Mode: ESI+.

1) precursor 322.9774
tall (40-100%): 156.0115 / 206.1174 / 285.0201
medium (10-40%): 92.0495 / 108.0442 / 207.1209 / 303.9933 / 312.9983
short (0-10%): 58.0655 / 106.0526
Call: Best ion formula, uncertain: C10H9ClKN4O2S+. Another ion of the same compound would help confirm this. Some main peaks are unassigned, so the spectrum may be mixed. RT = 2.4 min

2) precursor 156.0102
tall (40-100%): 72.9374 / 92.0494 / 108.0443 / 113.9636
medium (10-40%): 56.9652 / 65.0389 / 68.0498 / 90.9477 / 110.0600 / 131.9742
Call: C6H6NO2S+; most likely C6H5NO2S as [M+H]+. No structure assigned. (p = 0.85). RT = 2.4 min.
Peak formulas, by exact mass: 65.0389 = C5H5+; 68.0498 = C4H6N+; 92.0494 = C6H6N+; 108.0443 = C6H6NO+; 113.9636 = C3NO2S+

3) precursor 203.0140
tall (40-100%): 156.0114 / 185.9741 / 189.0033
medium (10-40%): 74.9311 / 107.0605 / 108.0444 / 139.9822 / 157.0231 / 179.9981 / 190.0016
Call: Unassigned. RT = 2.5 min

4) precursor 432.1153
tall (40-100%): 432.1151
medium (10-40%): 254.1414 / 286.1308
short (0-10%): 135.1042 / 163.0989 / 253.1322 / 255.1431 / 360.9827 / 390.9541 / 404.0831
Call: Precursor loses C2H4 to 404.0831. RT = 2.5 min

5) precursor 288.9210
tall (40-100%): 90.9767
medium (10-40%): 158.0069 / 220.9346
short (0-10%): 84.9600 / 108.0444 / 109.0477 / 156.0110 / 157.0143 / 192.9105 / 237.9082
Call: Reads as inorganic or metal-containing ion. This scan alone may not settle the call. (p = 0.76). RT = 2.5 min

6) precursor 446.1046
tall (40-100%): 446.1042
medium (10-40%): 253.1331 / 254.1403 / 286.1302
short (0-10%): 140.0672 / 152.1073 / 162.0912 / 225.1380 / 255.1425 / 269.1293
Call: Tentative formulas, best first: C17H24N3O7S2+, score 0.10. RT = 2.5 min

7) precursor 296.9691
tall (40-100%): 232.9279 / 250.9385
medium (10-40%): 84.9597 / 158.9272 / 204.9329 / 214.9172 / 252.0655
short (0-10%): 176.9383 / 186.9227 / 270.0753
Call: Reads as inorganic or metal-containing ion. (p = 0.80). RT = 2.6 min

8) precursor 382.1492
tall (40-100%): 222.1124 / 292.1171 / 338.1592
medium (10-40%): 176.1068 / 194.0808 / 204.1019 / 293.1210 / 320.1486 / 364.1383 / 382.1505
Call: C18H24NO8+; most likely C18H23NO8 as [M+H]+. No structure assigned. (p = 0.87). RT = 2.6 min.
Peak formulas, by exact mass: 176.1068 = C11H14NO+; 194.0808 = C10H12NO3+; 204.1019 = C12H14NO2+; 222.1124 = C12H16NO3+; 292.1171 = C15H18NO5+; 320.1486 = C17H22NO5+; 338.1592 = C17H24NO6+; 364.1383 = C18H22NO7+; 382.1505 = precursor

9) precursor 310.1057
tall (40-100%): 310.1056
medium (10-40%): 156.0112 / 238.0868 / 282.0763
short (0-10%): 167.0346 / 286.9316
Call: Tentative formulas, best first: C10H20N3O6S+, score 0.09. RT = 2.6 min

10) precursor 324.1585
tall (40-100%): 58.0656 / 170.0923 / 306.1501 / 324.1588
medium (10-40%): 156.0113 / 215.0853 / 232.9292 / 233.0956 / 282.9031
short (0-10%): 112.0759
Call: C20H22NO3+; most likely C20H21NO3 as [M+H]+. No structure assigned. (p = 0.76). RT = 2.7 min.
Peak formulas, by exact mass: 58.0656 = C3H8N+; 112.0759 = C6H10NO+; 215.0853 = C17H11+; 233.0956 = C17H13O+; 306.1501 = C20H20NO2+; 324.1588 = precursor

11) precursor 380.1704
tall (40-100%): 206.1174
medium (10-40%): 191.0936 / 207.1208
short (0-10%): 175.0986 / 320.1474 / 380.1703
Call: C19H26NO7+; most likely C19H25NO7 as [M+H]+. No structure assigned. (p = 0.77). RT = 2.7 min.
Peak formulas, by exact mass: 191.0936 = C11H13NO2+•; 206.1174 = C12H16NO2+; 380.1703 = precursor

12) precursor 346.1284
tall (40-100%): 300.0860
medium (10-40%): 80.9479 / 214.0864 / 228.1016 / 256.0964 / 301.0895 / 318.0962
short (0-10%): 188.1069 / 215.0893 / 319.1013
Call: C18H20NO6+; most likely C18H19NO6 as [M+H]+. No structure assigned. This scan alone may not settle the call. (p = 0.82). RT = 2.7 min.
Peak formulas, by exact mass: 188.1069 = C12H14NO+; 214.0864 = C13H12NO2+; 228.1016 = C14H14NO2+; 256.0964 = C15H14NO3+; 300.0860 = C16H14NO5+; 318.0962 = C16H16NO6+

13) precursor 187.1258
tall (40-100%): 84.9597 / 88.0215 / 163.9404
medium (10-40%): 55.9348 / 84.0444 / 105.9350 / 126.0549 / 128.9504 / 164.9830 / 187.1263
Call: Best ion formula, uncertain: C9H19N2S+. This spectrum alone may not be enough to confirm it. Some main peaks are unassigned, so the spectrum may be mixed. RT = 2.7 min

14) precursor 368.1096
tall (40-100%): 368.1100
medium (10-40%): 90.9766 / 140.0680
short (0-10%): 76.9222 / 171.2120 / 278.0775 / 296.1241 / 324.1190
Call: C18H19NNaO6+; most likely C18H19NO6 as [M+Na]+. No structure assigned. RT = 2.7 min

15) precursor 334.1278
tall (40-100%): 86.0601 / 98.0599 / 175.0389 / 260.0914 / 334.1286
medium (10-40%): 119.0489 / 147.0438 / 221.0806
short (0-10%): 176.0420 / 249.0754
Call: C17H20NO6+; most likely C17H19NO6 as [M+H]+. No structure assigned. (p = 0.87). RT = 2.7 min.
Peak formulas, by exact mass: 86.0601 = C4H8NO+; 98.0599 = C5H8NO+; 119.0489 = C8H7O+; 147.0438 = C9H7O2+; 175.0389 = C10H7O3+; 221.0806 = C12H13O4+; 249.0754 = C13H13O5+; 260.0914 = C14H14NO4+; 334.1286 = precursor

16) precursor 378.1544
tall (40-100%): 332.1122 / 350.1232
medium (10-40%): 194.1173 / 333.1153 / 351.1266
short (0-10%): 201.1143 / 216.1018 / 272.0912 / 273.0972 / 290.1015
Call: Best ion formula, uncertain: C19H24NO7+. (p = 0.75). RT = 2.8 min.
Peak formulas, by exact mass: 194.1173 = C11H16NO2+; 216.1018 = C13H14NO2+; 272.0912 = C15H14NO4+; 290.1015 = C15H16NO5+; 332.1122 = C17H18NO6+; 350.1232 = C17H20NO7+

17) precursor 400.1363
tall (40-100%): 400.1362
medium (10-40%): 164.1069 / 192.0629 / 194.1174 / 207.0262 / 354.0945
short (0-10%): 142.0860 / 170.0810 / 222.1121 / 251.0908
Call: Best ion formula, uncertain: C19H23NNaO7+. Another ion of the same compound would help confirm this. (p = 0.74). RT = 2.8 min.
Peak formulas, by exact mass: 142.0860 = C7H12NO2+; 164.1069 = C10H14NO+; 170.0810 = C8H12NO3+; 192.0629 = C8H11NNaO3+; 194.1174 = C11H16NO2+; 207.0262 = C8H8NaO5+; 222.1121 = C12H16NO3+; 251.0908 = C13H15O5+; 354.0945 = C17H17NNaO6+; 400.1362 = precursor

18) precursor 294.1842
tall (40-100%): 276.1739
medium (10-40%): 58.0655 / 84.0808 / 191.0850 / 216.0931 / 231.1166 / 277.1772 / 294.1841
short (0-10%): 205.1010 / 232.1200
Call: [M+H]+ of C20H23NO, probably E-10-Hydroxyamitriptyline, CN(C)CCC=C1c2ccccc2CC(O)c2ccccc21. Class: Dibenzocycloheptenes. (p = 0.73). RT = 2.8 min.
Possible structures for C20H23NO [M+H]+ (probability): E-10-Hydroxyamitriptyline, CN(C)CCC=C1c2ccccc2CC(O)c2ccccc21, p=0.73; CN(C)CCCC1(O)c2ccccc2C=Cc2ccccc21, p=0.05; something else, p=0.22
Peak formulas, by exact mass: 58.0655 = C3H8N+ dimethyliminium; 84.0808 = C5H10N+; 191.0850 = C15H11+; 205.1010 = C16H13+; 216.0931 = C17H12+•; 231.1166 = C18H15+; 276.1739 = C20H22N+; 294.1841 = precursor

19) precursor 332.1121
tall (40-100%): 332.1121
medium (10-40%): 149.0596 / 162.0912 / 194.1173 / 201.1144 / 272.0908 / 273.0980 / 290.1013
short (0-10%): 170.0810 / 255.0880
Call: Best ion formula, uncertain: C17H18NO6+. (p = 0.78). RT = 2.8 min.
Peak formulas, by exact mass: 149.0596 = C9H9O2+; 162.0912 = C10H12NO+; 170.0810 = C8H12NO3+; 201.1144 = C13H15NO+•; 255.0880 = C15H13NO3+•; 272.0908 = C15H14NO4+; 273.0980 = C15H15NO4+•; 290.1013 = C15H16NO5+; 332.1121 = precursor

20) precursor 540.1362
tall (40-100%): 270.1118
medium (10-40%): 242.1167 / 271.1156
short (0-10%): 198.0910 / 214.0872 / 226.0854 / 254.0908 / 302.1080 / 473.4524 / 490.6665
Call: Tentative formulas, best first: C23H26NO14+, score 0.37. RT = 2.8 min

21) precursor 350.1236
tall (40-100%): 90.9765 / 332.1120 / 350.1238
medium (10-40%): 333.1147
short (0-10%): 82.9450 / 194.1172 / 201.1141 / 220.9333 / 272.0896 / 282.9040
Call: Best ion formula, uncertain: C17H20NO7+. Another ion of the same compound would help confirm this. (p = 0.70). RT = 2.8 min.
Peak formulas, by exact mass: 194.1172 = C11H16NO2+; 332.1120 = C17H18NO6+; 350.1238 = precursor

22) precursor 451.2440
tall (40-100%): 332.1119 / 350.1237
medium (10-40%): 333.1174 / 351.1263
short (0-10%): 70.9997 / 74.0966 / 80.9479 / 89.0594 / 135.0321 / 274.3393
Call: Unknown. RT = 2.8 min

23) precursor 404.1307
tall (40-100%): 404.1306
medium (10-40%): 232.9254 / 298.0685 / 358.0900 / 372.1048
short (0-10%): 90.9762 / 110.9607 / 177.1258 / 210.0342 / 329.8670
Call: Precursor loses CH4O to 372.1048, C2H6O to 358.0900. Tentative formulas, best first: C18H23NNaO8+, score 0.12. RT = 2.8 min

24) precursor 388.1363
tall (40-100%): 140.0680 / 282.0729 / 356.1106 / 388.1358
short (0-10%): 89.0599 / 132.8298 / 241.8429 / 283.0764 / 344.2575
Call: C18H23NNaO7+; most likely C18H23NO7 as [M+Na]+. No structure assigned. Another ion of the same compound would help confirm this. (p = 0.87). RT = 2.8 min.
Peak formulas, by exact mass: 89.0599 = C4H9O2+; 140.0680 = C5H11NNaO2+; 282.0729 = C14H13NNaO4+; 356.1106 = C17H19NNaO6+; 388.1358 = precursor

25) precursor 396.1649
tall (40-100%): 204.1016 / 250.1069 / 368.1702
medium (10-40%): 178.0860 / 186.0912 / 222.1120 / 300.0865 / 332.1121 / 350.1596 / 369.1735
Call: C19H26NO8+; most likely C19H25NO8 as [M+H]+. No structure assigned. (p = 0.89). RT = 2.8 min.
Peak formulas, by exact mass: 178.0860 = C10H12NO2+; 186.0912 = C12H12NO+; 204.1016 = C12H14NO2+; 222.1120 = C12H16NO3+; 250.1069 = C13H16NO4+; 300.0865 = C16H14NO5+; 332.1121 = C17H18NO6+; 350.1596 = C18H24NO6+; 368.1702 = C18H26NO7+

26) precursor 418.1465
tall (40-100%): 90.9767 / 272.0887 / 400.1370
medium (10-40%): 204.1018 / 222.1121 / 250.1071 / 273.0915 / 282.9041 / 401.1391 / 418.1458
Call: C19H25NNaO8+; most likely C19H25NO8 as [M+Na]+. No structure assigned. Another ion of the same compound would help confirm this. (p = 0.82). RT = 2.8 min.
Peak formulas, by exact mass: 204.1018 = C12H14NO2+; 222.1121 = C12H16NO3+; 250.1071 = C13H16NO4+; 272.0887 = C13H15NNaO4+; 400.1370 = C19H23NNaO7+; 418.1458 = precursor

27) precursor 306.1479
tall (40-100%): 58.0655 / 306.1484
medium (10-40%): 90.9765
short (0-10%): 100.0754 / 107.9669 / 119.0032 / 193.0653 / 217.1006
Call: Best ion formula, uncertain: C20H20NO2+. (p = 0.57). RT = 2.9 min.
Peak formulas, by exact mass: 58.0655 = C3H8N+; 193.0653 = C14H9O+; 217.1006 = C17H13+; 306.1484 = precursor

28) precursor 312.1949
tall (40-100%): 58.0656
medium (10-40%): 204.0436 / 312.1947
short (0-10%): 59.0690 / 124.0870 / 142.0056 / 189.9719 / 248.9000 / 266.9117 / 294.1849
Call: C20H26NO2+; most likely C20H25NO2 as [M+H]+. No structure assigned. (p = 0.86). RT = 2.9 min.
Peak formulas, by exact mass: 58.0656 = C3H8N+; 294.1849 = C20H24NO+; 312.1947 = precursor

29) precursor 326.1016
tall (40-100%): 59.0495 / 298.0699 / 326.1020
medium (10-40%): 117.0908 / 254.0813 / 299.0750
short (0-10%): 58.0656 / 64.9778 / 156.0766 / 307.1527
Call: C18H16NO5+; most likely C18H15NO5 as [M+H]+. No structure assigned. (p = 0.80). RT = 2.9 min.
Peak formulas, by exact mass: 58.0656 = C3H8N+; 59.0495 = C3H7O+; 254.0813 = C15H12NO3+; 298.0699 = C16H12NO5+; 326.1020 = precursor

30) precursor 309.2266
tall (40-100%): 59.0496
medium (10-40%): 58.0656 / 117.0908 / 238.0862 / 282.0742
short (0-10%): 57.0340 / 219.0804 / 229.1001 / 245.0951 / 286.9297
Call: C15H33O6+; most likely C15H32O6 as [M+H]+. No structure assigned. Class: Organooxygen compounds. This scan alone may not settle the call. (p = 0.73). RT = 2.9 min.
Possible structures for C15H32O6 [M+H]+ (probability): PPG (5), CC(O)COC(C)COC(C)COC(C)COC(C)CO, p=0.21; something else, p=0.79
Peak formulas, by exact mass: 59.0496 = C3H7O+; 117.0908 = C6H13O2+

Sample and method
Organism or sample type: Mus musculus
Acquired on: Q Exactive
Material: feces
Run type: standard
Method: C18 UHPLC, Q Exactive, positive mode
Strain: C57BL/6N
Data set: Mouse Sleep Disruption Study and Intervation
Keywords: Sleep Disruption
